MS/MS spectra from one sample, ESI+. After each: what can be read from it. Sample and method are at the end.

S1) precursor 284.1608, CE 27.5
pico 70.066 intens. 4 C4H8N+
pico 84.045 intens. 48 C4H6NO+
pico 101.072 intens. 5 C4H9N2O+
pico 126.092 intens. 9 C7H12NO+
pico 129.066 intens. 8 C5H9N2O2+
pico 130.050 intens. 71 C5H8NO3+
pico 138.091 intens. 100 C8H12NO+
pico 147.077 intens. 52 C5H11N2O3+
pico 221.129 intens. 5 C12H17N2O2+ (loss of CH5NO2)
pico 284.160 intens. 15 precursor
Interpretation: Tentative composition C13H22N3O4+.

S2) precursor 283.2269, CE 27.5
pico 55.055 intens. 79 C4H7+
pico 57.034 intens. 33 C3H5O+
pico 57.071 intens. 31 C4H9+
pico 67.055 intens. 19 C5H7+
pico 69.071 intens. 100 C5H9+
pico 83.086 intens. 69 C6H11+
pico 97.102 intens. 47 C7H13+
pico 111.117 intens. 19 C8H15+
pico 121.102 intens. 20 C9H13+
pico 283.229 intens. 93 precursor
Interpretation: Tentatively the lipid MG 14:1 (C17H32O4, [M+H-H2O]+).

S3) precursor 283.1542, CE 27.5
pico 67.055 intens. 22 C5H7+
pico 79.055 intens. 31 C6H7+
pico 81.071 intens. 23 C6H9+
pico 93.071 intens. 42 C7H9+
pico 95.086 intens. 38 C7H11+
pico 107.086 intens. 32 C8H11+
pico 135.117 intens. 53 C10H15+
pico 145.101 intens. 31 C11H13+
pico 163.112 intens. 72 C11H15O+
pico 227.128 intens. 100 C12H19O4+ (loss of C3H4O)
Interpretation: Likely formula C15H22O5 ([M+H]+, ion C15H23O5+).

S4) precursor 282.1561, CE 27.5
pico 69.071 intens. 4 C5H9+
pico 117.034 intens. 8 C8H5O+
pico 136.062 intens. 100 C5H6N5+
pico 137.067 intens. 4
pico 145.029 intens. 18 C9H5O2+
pico 150.078 intens. 5 C6H8N5+
pico 177.055 intens. 29
pico 250.130 intens. 22 C11H16N5O2+ (loss of CH4O)
pico 282.156 intens. 43 precursor
Interpretation: Tentative composition C12H20N5O3+.

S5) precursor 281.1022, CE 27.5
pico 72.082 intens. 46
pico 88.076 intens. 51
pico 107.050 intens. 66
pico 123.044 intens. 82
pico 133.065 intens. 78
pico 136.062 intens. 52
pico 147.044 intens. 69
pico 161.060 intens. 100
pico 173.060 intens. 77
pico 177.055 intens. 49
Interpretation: By mass alone: 136.062 C5H6N5+, 123.044 C7H7O2+, 107.050 C7H7O+, 88.076 C4H10NO+.

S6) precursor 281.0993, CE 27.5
pico 119.036 intens. 5 C5H3N4+
pico 120.066 intens. 6 C4H10NO3+
pico 136.062 intens. 100 C5H6N5+
pico 137.046 intens. 4
pico 162.041 intens. 52 C6H4N5O+
pico 281.099 intens. 9 precursor
Interpretation: Tentatively 3-hydroxy-2-(7H-purin-6-ylcarbamoylamino)butanoic acid, CC(O)C(NC(=O)Nc1ncnc2nc[nH]c12)C(=O)O (C10H12N6O4, [M+H]+).
Structure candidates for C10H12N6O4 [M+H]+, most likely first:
- 3-hydroxy-2-(7H-purin-6-ylcarbamoylamino)butanoic acid, CC(O)C(NC(=O)Nc1ncnc2nc[nH]c12)C(=O)O (0.66)
- none of these (0.34)

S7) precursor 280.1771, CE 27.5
pico 109.051 intens. 3
pico 150.078 intens. 100 C6H8N5+
pico 248.151 intens. 28 C12H18N5O+ (loss of CH4O)
pico 280.177 intens. 51 precursor
Interpretation: Tentative composition C13H22N5O2+.

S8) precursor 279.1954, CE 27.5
pico 67.055 intens. 19 C5H7+
pico 81.071 intens. 34 C6H9+
pico 93.070 intens. 22 C7H9+
pico 95.086 intens. 22 C7H11+
pico 105.070 intens. 24 C8H9+
pico 107.086 intens. 21 C8H11+
pico 119.086 intens. 16 C9H11+
pico 145.101 intens. 16 C11H13+
pico 149.023 intens. 100
pico 161.133 intens. 17 C12H17+
Interpretation: Ion formula C17H27O3+; adduct and structure open.

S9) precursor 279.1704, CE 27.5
pico 86.097 intens. 100 C5H12N+
pico 120.081 intens. 50 C8H10N+
pico 149.024 intens. 12 C8H5O3+
pico 166.087 intens. 10 C9H12NO2+
pico 279.170 intens. 4 precursor
Interpretation: [M+H]+ of C15H22N2O3; a weak lead is H-Leu-Phe-OH, CC(C)CC(N)C(=O)NC(Cc1ccccc1)C(=O)O or something close to it. Class: Carboxylic acids and derivatives.
Structure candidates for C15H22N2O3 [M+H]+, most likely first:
- H-Leu-Phe-OH, CC(C)CC(N)C(=O)NC(Cc1ccccc1)C(=O)O (0.53)
- H-Ile-Phe, CCC(C)C(N)C(=O)NC(Cc1ccccc1)C(=O)O (0.06)
- none of these (0.41)

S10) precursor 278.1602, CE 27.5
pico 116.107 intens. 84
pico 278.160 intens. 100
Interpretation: Losses from the precursor: C6H10O5 to 116.107. By mass alone: 116.107 C6H14NO+. Tentative formulas, best first: C12H24NO6+ 0.61.

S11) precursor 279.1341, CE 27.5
pico 58.066 intens. 17 C3H8N+
pico 60.082 intens. 33 C3H10N+
pico 85.029 intens. 12 C4H5O2+
pico 98.976 intens. 15
pico 130.066 intens. 11 C9H8N+
pico 146.060 intens. 18 C9H8NO+
pico 148.039 intens. 88 C8H6NO2+
pico 149.024 intens. 60 C8H5O3+
pico 174.055 intens. 12 C10H8NO2+
pico 279.134 intens. 100 precursor
Interpretation: Tentative composition C14H19N2O4+.

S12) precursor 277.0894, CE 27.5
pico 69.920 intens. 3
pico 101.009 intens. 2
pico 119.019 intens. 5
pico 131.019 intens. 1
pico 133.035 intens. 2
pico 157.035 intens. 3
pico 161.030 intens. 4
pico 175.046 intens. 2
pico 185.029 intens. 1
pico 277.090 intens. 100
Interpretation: Unknown.

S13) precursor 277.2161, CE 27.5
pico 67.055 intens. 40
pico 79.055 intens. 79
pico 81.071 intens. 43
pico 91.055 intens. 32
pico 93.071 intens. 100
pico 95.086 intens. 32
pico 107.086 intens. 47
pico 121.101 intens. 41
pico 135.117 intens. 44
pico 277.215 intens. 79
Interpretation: By mass alone: 135.117 C10H15+, 121.101 C9H13+, 107.086 C8H11+, 95.086 C7H11+, 93.071 C7H9+, 91.055 C7H7+.

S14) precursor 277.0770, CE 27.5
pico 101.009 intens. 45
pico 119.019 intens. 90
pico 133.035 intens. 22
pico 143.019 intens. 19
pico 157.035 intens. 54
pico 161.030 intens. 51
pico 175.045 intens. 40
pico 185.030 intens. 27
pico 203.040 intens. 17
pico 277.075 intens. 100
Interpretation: Unknown.

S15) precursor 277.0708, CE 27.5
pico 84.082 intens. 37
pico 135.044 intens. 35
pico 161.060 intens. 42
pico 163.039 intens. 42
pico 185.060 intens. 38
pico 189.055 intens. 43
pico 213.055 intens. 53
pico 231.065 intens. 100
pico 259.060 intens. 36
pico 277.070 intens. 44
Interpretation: Losses from the precursor: H2O to 259.060, CH2O2 to 231.065, CH2O2 + H2O to 213.055.

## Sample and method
Organism listed for the study: Pterocarpus macrocarpus
Instrument: Q Exactive
Dataset: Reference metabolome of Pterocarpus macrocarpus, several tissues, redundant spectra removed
